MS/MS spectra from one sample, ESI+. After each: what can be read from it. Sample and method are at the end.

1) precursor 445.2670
• 56.0501 6 [C3H6N+]
• 70.0656 70 [C4H8N+]
• 72.0812 100 [C4H10N+]
• 74.0603 6 [C3H8NO+]
• 84.0447 16 [C4H6NO+]
• 84.0811 20 [C5H10N+]
• 86.0967 77 [C5H12N+]
• 88.0395 7 [C3H6NO2+]
• 101.0712 6 [C4H9N2O+]
• 102.0552 9 [C4H8NO2+]
• 110.0715 16 [C5H8N3+]
• 120.0813 13 [C8H10N+]
• 129.1024 29 [C6H13N2O+]
• 132.1020 12 [C6H14NO2+]
• 136.0758 6 [C8H10NO+]
• 157.1339 7 [C8H17N2O+]
• 171.1496 50 [C9H19N2O+]
• 173.1291 13 [C8H17N2O2+]
• 199.1444 20 [C10H19N2O2+]
• 201.1232 11 [C9H17N2O3+]
• 247.1300 19 [C10H19N2O5+]
ID: Likely formula C20H36N4O7 ([M+H]+, ion C20H37N4O7+). This scan alone may not settle the call. Retention time: 158 s.

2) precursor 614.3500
• 70.0656 100 [C4H8N+]
• 72.0812 24 [C4H10N+]
• 74.0606 3
• 84.0446 14 [C4H6NO+]
• 84.0810 38 [C5H10N+]
• 86.0966 35 [C5H12N+]
• 101.0712 4 [C4H9N2O+]
• 102.0552 9 [C4H8NO2+]
• 110.0713 9 [C5H8N3+]
• 120.0809 12 [C8H10N+]
• 127.0870 3
• 129.1024 35 [C6H13N2O+]
• 136.0756 8 [C8H10NO+]
• 147.1135 3
• 155.0821 15 [C7H11N2O2+]
• 187.1085 3
• 215.1394 3
• 284.1241 14 [C12H18N3O5+]
• 397.2097 4
• 614.3500 11 [precursor]
ID: Likely formula C27H47N7O9 ([M+H]+, ion C27H48N7O9+). This scan alone may not settle the call. Retention time: 162 s.

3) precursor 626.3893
• 70.0655 57 [C4H8N+]
• 72.0812 10 [C4H10N+]
• 84.0446 5 [C4H6NO+]
• 84.0810 29 [C5H10N+]
• 86.0966 17 [C5H12N+]
• 110.0716 4 [C5H8N3+]
• 129.1024 100 [C6H13N2O+]
• 153.0663 4 [C7H9N2O2+]
• 169.0977 3
• 169.1339 32 [C9H17N2O+]
• 183.1494 5 [C10H19N2O+]
• 186.1241 58 [C8H16N3O2+]
• 197.1287 20 [C10H17N2O2+]
• 281.1603 7
• 299.1719 3
• 328.2229 10 [C16H30N3O4+]
• 626.3875 4 [precursor]
ID: Best ion formula, uncertain: C29H52N7O8+. Retention time: 162 s.

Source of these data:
Source: Mus musculus
Acquired on: Q Exactive
Study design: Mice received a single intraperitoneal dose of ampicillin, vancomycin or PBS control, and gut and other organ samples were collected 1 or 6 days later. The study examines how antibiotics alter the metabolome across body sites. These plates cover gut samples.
Extract: methanol-water (1:1)
Material: duodenum
Method: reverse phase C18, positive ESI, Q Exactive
Project: ABX 3D Mouse Plates 1-16
